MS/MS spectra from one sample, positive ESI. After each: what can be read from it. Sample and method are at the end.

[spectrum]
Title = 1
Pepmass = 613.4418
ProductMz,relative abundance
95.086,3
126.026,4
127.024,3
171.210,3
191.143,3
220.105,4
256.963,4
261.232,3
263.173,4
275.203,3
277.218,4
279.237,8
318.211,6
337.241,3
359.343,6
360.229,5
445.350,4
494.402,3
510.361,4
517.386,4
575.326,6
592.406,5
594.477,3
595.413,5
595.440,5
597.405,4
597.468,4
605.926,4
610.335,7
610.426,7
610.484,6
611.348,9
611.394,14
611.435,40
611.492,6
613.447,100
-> Ion formula probably C38H61O6+. A better scan would help confirm this. Observed at 10.8 min.

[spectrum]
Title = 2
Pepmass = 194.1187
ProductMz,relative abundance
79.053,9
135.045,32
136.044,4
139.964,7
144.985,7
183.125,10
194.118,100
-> Ion formula probably C11H16NO2+. Observed at 10.8 min.
Peaks:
- 79.053 C6H7+
- 135.045 C8H7O2+
- 194.118 precursor

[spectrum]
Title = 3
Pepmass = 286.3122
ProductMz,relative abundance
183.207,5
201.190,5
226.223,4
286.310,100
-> Ion formula probably C18H40NO+. A better scan would help confirm this. Observed at 10.8 min.

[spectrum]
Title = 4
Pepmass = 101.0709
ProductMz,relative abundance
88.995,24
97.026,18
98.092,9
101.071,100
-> Ion formula probably C4H9N2O+. Observed at 10.7 min.

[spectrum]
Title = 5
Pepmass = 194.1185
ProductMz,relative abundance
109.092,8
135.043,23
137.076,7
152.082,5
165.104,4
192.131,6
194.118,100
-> Ion formula probably C11H16NO2+. A better scan would help confirm this. Observed at 10.8 min.
Peaks:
- 135.043 C8H7O2+
- 194.118 precursor

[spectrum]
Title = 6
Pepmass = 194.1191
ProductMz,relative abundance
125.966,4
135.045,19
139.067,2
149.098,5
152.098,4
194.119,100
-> Ion formula probably C11H16NO2+. A better scan would help confirm this. Observed at 10.8 min.
Peaks:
- 135.045 C8H7O2+
- 149.098 C10H13O+
- 194.119 precursor

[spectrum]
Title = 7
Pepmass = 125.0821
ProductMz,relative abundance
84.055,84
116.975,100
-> The ion is C5H9N4+. A better scan would help confirm this. Observed at 10.8 min.

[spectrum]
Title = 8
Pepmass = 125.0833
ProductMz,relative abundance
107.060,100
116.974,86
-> Ion formula probably C5H9N4+. A better scan would help confirm this. Observed at 10.7 min.

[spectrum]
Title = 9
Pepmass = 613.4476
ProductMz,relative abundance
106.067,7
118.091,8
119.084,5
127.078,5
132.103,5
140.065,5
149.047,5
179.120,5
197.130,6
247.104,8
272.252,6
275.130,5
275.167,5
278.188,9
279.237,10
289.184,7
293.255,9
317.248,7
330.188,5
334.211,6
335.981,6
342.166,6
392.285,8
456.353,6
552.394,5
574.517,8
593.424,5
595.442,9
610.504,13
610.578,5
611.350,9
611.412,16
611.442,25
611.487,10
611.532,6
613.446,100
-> Ion formula probably C38H61O6+. A better scan would help confirm this. Observed at 10.8 min.

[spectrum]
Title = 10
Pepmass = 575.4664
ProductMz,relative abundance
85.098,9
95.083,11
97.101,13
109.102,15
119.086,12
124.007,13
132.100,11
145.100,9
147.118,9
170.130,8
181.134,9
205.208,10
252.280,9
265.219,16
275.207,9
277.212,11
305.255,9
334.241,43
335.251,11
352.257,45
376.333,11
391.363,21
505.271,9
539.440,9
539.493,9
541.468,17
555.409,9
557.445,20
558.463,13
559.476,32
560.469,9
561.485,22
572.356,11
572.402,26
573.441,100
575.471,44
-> Ion formula probably C36H63O5+. A better scan would help confirm this. Some main peaks are unassigned, so the spectrum may be mixed. Observed at 10.9 min.

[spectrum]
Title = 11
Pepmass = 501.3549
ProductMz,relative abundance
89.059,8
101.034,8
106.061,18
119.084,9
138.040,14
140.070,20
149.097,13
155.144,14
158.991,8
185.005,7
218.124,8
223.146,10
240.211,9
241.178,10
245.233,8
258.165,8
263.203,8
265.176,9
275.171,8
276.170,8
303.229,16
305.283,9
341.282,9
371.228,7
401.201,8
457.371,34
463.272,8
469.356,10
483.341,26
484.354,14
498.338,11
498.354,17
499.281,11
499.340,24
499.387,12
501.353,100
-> Ion formula probably C31H49O5+. A better scan would help confirm this. Observed at 10.8 min.

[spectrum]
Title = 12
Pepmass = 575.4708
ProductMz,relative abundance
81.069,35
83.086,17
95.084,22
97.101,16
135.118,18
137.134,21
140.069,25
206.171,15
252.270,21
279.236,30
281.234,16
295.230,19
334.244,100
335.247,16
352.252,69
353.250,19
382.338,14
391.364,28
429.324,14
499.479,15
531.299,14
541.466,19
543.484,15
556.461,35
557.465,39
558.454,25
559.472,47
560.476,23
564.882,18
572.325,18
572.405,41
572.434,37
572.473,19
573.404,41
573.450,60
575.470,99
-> The ion is C36H63O5+. A better scan would help confirm this. Some main peaks are unassigned, so the spectrum may be mixed. Observed at 10.9 min.

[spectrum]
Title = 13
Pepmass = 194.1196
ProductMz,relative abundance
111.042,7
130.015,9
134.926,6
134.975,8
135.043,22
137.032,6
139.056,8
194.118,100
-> The ion is C11H16NO2+. A better scan would help confirm this. Observed at 10.7 min.

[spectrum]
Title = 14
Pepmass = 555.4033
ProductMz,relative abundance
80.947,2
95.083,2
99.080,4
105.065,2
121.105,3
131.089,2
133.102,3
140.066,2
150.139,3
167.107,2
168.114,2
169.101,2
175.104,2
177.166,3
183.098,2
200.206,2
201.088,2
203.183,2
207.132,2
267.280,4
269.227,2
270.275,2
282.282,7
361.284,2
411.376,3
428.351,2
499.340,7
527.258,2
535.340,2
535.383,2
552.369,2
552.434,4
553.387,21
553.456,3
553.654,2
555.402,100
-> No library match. Formula: undetermined. Losses from the precursor: C4H8 to 499.340. Fragments with one fitting formula: 133.102 C10H13+. Observed at 10.8 min.

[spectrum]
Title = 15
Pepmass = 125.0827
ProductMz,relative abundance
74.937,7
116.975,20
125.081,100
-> Ion formula probably C5H9N4+. A better scan would help confirm this. Observed at 10.8 min.

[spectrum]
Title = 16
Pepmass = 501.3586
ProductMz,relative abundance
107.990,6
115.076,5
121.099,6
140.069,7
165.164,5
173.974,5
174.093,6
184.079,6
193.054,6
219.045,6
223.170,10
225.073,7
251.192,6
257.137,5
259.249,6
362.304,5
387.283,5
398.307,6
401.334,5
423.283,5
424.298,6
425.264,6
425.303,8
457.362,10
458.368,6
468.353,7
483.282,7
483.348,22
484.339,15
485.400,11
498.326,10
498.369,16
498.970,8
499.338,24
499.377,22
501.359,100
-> Ion formula probably C31H49O5+. A better scan would help confirm this. Observed at 10.9 min.

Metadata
Organism: Mus musculus
MS platform: maXis
Run details: method: reverse phase C18, ESI positive, maXis Impact HD; treatment: high-fat diet; genotype: Rag1 knockout; time: 11 months; health: NASH, obese, no b or t cells; material: feces; antibiotics: none; extract: ethanol-water (9:1); strain: C57Bl/6
Data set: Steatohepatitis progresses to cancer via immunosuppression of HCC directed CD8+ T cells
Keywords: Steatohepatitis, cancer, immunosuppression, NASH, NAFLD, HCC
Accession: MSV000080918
